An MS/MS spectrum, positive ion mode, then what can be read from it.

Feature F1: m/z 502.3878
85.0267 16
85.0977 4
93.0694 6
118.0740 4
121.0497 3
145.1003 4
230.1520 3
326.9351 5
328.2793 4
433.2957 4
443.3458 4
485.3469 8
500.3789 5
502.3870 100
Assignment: Ranked ion formulas (unconfirmed): C31H52NO4+ (score 0.33, explains 49%). Low-mass fragments fit 145.1003 C11H13+, 93.0694 C7H9+. Retention 557 s.

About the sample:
Organism: Mus musculus
Mass spectrometer: maXis
Preparation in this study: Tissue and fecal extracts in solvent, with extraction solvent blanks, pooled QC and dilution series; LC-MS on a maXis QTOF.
Data set: CalTech murine model autism study
Tags: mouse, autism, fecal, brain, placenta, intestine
